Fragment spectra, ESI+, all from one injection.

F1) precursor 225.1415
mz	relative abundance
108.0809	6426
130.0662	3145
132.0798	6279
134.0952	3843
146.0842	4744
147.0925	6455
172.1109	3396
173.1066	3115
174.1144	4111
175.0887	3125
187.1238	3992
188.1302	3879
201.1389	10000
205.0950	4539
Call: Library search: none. No confident formula. Small ions: 108.0809 C7H10N+. Elutes at 3.1 min.

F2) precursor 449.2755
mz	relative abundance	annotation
116.0737	630
126.0898	547
160.0766	414	C10H10NO+
168.1008	2683	C7H12N4O+•
191.1213	432
261.1592	3245	C15H21N2O2+ loss of C8H16N2O3
279.1701	2742	C15H23N2O3+ loss of C8H14N2O2
303.1682	434
320.1862	400	C18H26NO4+ loss of C5H11N3O
324.1929	1888	C18H28O5+•
325.1919	614	C20H25N2O2+ loss of C3H12N2O3
386.2456	4492
387.2527	937	C22H33N3O3+•
449.2756	10000	C23H37N4O5+ (precursor)
Call: Ion formula probably C23H37N4O5+. This spectrum alone may not be enough to confirm it. Elutes at 3.1 min.
Ranked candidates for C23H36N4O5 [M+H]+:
CC(C)CC(N)C(=O)NC(CC(C)C)C(=O)NCC(=O)NC(Cc1ccccc1)C(=O)O (10%)
not listed (90%)

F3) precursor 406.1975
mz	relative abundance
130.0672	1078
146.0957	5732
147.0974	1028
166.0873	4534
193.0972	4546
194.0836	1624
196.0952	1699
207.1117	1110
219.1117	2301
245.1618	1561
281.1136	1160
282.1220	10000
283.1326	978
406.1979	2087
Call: Ion formula probably C20H28N3O6+. This scan alone may not settle the call. Elutes at 3.2 min.

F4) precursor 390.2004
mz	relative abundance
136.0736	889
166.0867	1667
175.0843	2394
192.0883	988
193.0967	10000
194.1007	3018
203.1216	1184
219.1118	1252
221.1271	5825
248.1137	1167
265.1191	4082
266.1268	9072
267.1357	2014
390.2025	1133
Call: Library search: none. No confident formula. Small ions: 166.0867 C9H12NO2+. Elutes at 3.3 min.

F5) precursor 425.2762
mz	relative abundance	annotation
116.0701	1025	C5H10NO2+
147.1138	1553
158.1020	1030
169.1346	3784
183.1498	6855	C10H19N2O+
184.1574	1289
197.1283	3689	C10H17N2O2+
211.1431	10000	C11H19N2O2+
212.1468	1210
215.1443	1304
233.1389	1035
312.1999	1169
335.2365	1040
369.2360	1005
Call: Ion formula probably C21H37N4O5+. This scan alone may not settle the call. Elutes at 3.3 min.
Ranked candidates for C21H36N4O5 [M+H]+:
CC(C)CC(N)C(=O)N1CCCC1C(=O)NC(C(=O)N1CCCC1C(=O)O)C(C)C (in silico) (9%)
CCC(C)C(N)C(=O)N1CCCC1C(=O)NC(C(=O)N1CCCC1C(=O)O)C(C)C (in silico) (3%)
not listed (88%)

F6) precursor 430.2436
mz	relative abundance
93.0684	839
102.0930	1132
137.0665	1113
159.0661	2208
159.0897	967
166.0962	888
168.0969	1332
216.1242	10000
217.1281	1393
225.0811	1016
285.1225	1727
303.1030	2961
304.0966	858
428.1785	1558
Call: Ion formula probably C21H36NO8+. This scan alone may not settle the call. Elutes at 3.4 min.

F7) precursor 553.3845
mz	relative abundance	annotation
129.0998	3384
130.0844	2455
147.1119	3799	C6H15N2O2+
149.0965	1505	C10H13O+
226.1231	1191	C15H16NO+
285.1135	1438
353.2520	1492
481.3430	1265	C30H45N2O3+ loss of H8O4
499.3464	3191
517.3618	8730	C30H49N2O5+ loss of 2 H2O
518.3711	2656	C30H50N2O5+•
519.3744	1224
535.3713	2896
553.3835	10000	C30H53N2O7+ (precursor)
Call: C30H53N2O7+; most likely C30H52N2O7 as [M+H]+. No structure assigned. Elutes at 3.4 min.

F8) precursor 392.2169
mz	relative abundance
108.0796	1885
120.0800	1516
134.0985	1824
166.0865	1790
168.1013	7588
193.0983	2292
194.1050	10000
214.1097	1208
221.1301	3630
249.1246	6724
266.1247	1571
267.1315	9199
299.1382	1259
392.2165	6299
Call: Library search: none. No confident formula. Small ions: 166.0865 C9H12NO2+. Elutes at 3.4 min.

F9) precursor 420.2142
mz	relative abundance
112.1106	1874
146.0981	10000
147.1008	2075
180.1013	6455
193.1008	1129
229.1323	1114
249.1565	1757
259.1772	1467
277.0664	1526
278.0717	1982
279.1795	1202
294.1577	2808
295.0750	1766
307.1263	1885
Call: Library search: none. No confident formula. Elutes at 3.5 min.

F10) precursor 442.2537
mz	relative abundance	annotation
86.0980	2042
116.0702	2079	C5H10NO2+
183.1499	1337	C10H19N2O+
200.1285	10000	C10H18NO3+
201.1323	1283
210.1684	892
211.1450	2046	C11H19N2O2+
215.1390	1842	C10H19N2O3+
228.1234	5205	C11H18NO4+
229.1474	1666
318.1578	4648
319.1649	1078
361.1432	1287
379.1522	1238
Call: Ion formula probably C21H36N3O7+. Elutes at 3.6 min.

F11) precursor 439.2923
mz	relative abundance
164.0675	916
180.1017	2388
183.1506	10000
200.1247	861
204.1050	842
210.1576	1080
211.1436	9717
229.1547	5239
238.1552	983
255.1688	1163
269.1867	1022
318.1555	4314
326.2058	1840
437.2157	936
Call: Ion formula probably C22H39N4O5+. This scan alone may not settle the call. Elutes at 3.6 min.

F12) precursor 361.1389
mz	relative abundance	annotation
199.0851	1442
199.1223	2427	C13H15N2+ loss of C5H6O6
200.0930	2773
213.1008	1875
214.1100	1177	C13H14N2O+•
227.1206	2340
228.0873	2026	C10H14NO5+ loss of C8H7NO
241.0962	1534	C14H13N2O2+ loss of C4H8O4
255.1133	5732	C15H15N2O2+ loss of C3H6O4
256.1117	1070
273.1229	10000	C15H17N2O3+ loss of C3H4O3
274.1248	2896
283.1082	3215	C16H15N2O3+ loss of C2H6O3
301.1192	4104	C16H17N2O4+ loss of C2H4O2
Call: C18H21N2O6+; most likely C18H20N2O6 as [M+H]+. No structure assigned. Elutes at 3.7 min.

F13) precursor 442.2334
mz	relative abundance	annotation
107.0853	462	C8H11+
168.0982	455	C4H14N3O4+
192.1012	600	C11H14NO2+
199.1250	455
204.1005	977
205.1113	952
206.1138	707	C7H16N3O4+
210.1579	586
223.1483	449	C17H19+
259.1464	529
318.1571	10000	C17H22N2O4+•
319.1587	1282
353.2466	538
442.2291	1437	C24H32N3O5+ (precursor)
Call: C24H32N3O5+; most likely C24H31N3O5 as [M+H]+. No structure assigned. This scan alone may not settle the call. Elutes at 3.7 min.
Ranked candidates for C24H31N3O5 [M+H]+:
Phe-Tyr-Leu, CC(C)CC(NC(=O)C(Cc1ccc(O)cc1)NC(=O)C(N)Cc1ccccc1)C(=O)O (13%)
Tyr-Phe-Leu, CC(C)CC(NC(=O)C(Cc1ccccc1)NC(=O)C(N)Cc1ccc(O)cc1)C(=O)O (12%)
Tyr-Phe-Ile, CCC(C)C(NC(=O)C(Cc1ccccc1)NC(=O)C(N)Cc1ccc(O)cc1)C(=O)O (6%)
Phe-Tyr-Ile, CCC(C)C(NC(=O)C(Cc1ccc(O)cc1)NC(=O)C(N)Cc1ccccc1)C(=O)O (6%)
Phe-Leu-Tyr, CC(C)CC(NC(=O)C(N)Cc1ccccc1)C(=O)NC(Cc1ccc(O)cc1)C(=O)O (5%)
not listed (58%)

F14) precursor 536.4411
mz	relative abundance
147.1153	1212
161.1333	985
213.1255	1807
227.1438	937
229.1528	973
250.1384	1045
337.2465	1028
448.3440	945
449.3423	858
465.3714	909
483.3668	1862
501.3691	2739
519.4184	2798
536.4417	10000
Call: Ion formula probably C31H58N3O4+. This scan alone may not settle the call. Elutes at 3.7 min.

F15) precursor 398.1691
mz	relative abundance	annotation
130.0659	1061	C9H8N+
158.0594	441	C10H8NO+
227.1175	10000	C14H15N2O+ loss of C7H9NO4
228.1185	1750
255.1127	3879	C15H15N2O2+ loss of C6H9NO3
256.1116	518	C19H14N+ loss of C2H10N2O5
283.1100	574
Call: C21H24N3O5+; most likely C21H23N3O5 as [M+H]+. No structure assigned. Likely class: Carboxylic acids and derivatives. Elutes at 3.7 min.

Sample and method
Species: Mus musculus
Mass spectrometer: impact
Study design: Mouse caecum tissue extracts were profiled by untargeted LC-MS/MS to study metabolites linked to intestinal FXR agonism and colon cancer. Runs include healthy caecum samples, colorectal cancer samples, solvent blanks, wash runs and standard mixes.
Run details: health: healthy; material: caecum tissue; extract: methanol-water (1:1); method: C18 RP-UHPLC, Bruker Maxis Impact, positive ESI
Study: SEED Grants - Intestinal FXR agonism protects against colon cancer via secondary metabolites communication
